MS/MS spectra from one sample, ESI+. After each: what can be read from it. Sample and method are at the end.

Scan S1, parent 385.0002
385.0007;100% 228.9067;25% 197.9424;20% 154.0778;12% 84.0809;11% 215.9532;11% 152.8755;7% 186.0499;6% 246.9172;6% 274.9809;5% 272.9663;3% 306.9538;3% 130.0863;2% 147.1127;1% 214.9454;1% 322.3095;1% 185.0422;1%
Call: Reads as inorganic or metal-containing ion. RT = 295 s

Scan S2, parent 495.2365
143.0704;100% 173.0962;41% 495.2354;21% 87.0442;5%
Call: Tentatively C=C(C)C(=O)OCC(O)COc1ccc(C(C)(C)c2ccc(OCC(O)COC(=O)C(=C)C)cc2)cc1 (C29H36O8, [M+H-H2O]+). RT = 302 s.
Fragment ions: 87.0442: C4H7O2+; 143.0704: C7H11O3+; 173.0962: C12H13O+; 495.2354: precursor
Structure candidates, most likely first: C=C(C)C(=O)OCC(O)COc1ccc(C(C)(C)c2ccc(OCC(O)COC(=O)C(=C)C)cc2)cc1 as [M+H-H2O]+, p=0.64; C=C(C)C(=O)OCC(O)COc1ccccc1C(CC)c1ccccc1OCC(O)COC(=O)C(=C)C as [M+H-H2O]+, p=0.05; C=C(C)C(=O)OCC(O)COc1ccc(C(C)(C)c2ccccc2OCC(O)COC(=O)C(=C)C)cc1 as [M+H-H2O]+, p=0.04; C=C(C)C(=O)OCC=COc1ccc(C(C)(C)c2ccc(OCC(O)COC(=O)C(=C)C)cc2)cc1 as [M+H]+ (in silico), p=0.03; C=C(C)C(=O)OCC(O)COc1ccc(C(CC)c2ccc(OCC(O)COC(=O)C(=C)C)cc2)cc1 as [M+H-H2O]+, p=0.03; not listed, p=0.21

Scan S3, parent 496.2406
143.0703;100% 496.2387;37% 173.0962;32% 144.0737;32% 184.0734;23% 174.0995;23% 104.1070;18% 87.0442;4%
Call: Tentatively C=C(C)C(=O)OCC(O)COc1ccc(C(C)(C)c2ccc(OCC(O)COC(=O)C(=C)C)cc2)cc1 (C29H36O8, [M+H-H2O]+). Likely class: Benzene and substituted derivatives. The selected precursor is its M+1 isotope peak. RT = 303 s

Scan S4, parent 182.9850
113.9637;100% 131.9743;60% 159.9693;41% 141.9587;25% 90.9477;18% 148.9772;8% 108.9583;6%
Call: Reads as iron adduct ion (FeC5H7N2O2+). RT = 303 s

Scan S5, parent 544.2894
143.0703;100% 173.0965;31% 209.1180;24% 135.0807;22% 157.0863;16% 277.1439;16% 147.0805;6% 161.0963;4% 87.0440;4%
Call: Ion C30H42NO8+, likely [M+NH4]+ of C30H38O8; structure open. Likely class: Benzene and substituted derivatives. RT = 304 s.
Fragment ions: 87.0440: C4H7O2+; 135.0807: C9H11O+; 143.0703: C7H11O3+; 147.0805: C10H11O+; 157.0863: C8H13O3+; 161.0963: C11H13O+; 173.0965: C12H13O+; 209.1180: C12H17O3+; 277.1439: C16H21O4+

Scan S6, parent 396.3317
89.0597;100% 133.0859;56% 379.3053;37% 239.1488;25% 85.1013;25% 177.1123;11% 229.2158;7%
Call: Tentatively 2-[2-[2-[2-(2-decoxyethoxy)ethoxy]ethoxy]ethoxy]ethanol, CCCCCCCCCCOCCOCCOCCOCCOCCO or a related isomer (C20H42O6, [M+NH4]+). Likely class: Organooxygen compounds. RT = 308 s.
Fragment ions: 85.1013: C6H13+; 89.0597: C4H9O2+; 133.0859: C6H13O3+; 177.1123: C8H17O4+; 239.1488: C10H23O6+ loss of C10H23N; 379.3053: C20H43O6+ loss of NH3
Structure candidates for C20H42O6 [M+NH4]+, most likely first: 2-[2-[2-[2-(2-decoxyethoxy)ethoxy]ethoxy]ethoxy]ethanol, CCCCCCCCCCOCCOCCOCCOCCOCCO, p=0.51; CCCCC(C)CCCCOCCOCCOCCOCCOCCO, p=0.06; CCCCCCC(C)CCOCCOCCOCCOCCOCCO, p=0.05; CC(C)CCCCCCCOCCOCCOCCOCCOCCO, p=0.04; CCCCCC(C)CCCOCCOCCOCCOCCOCCO, p=0.04; not listed, p=0.30

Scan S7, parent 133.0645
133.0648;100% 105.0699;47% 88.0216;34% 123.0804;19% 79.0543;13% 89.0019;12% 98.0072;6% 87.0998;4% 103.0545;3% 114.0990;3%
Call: Ion C9H9O+, likely [M+H-H2O]+ of C9H10O2; structure open. Likely class: Benzene and substituted derivatives. A better scan would help confirm this. RT = 309 s.
Fragment ions: 79.0543: C6H7+ loss of C3H2O; 103.0545: C8H7+ loss of CH2O; 105.0699: C8H9+ loss of CO; 133.0648: precursor
Structure candidates for C9H10O2 [M+H-H2O]+, most likely first: 3,5-dimethylbenzoic acid, Cc1cc(C)cc(C(=O)O)c1, p=0.33; 4-ethylbenzoic-acid, CCc1ccc(C(=O)O)cc1, p=0.10; 3,4-Dimethylbenzoic acid, Cc1ccc(C(=O)O)cc1C, p=0.10; not listed, p=0.47

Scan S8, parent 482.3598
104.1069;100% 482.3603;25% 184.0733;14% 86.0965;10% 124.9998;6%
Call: Likely the lipid LPC O-16:0 (C24H52NO6P, [M+H]+). RT = 309 s.
Fragment ions: 86.0965: C5H12N+; 104.1069: C5H14NO+; 124.9998: C2H6O4P+; 184.0733: C5H15NO4P+; 482.3603: precursor

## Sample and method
Organism or sample type: Homo sapiens
Acquired on: Q Exactive
Study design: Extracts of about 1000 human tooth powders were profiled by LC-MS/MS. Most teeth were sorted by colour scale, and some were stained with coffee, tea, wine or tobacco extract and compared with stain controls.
Clinical group: no disease reported
Method: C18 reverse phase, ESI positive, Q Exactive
Material: tooth powder
Extract: methanol-water (1:1)
Title: phase2 1000 teeth
Keywords: Teeth, Stains
Accession: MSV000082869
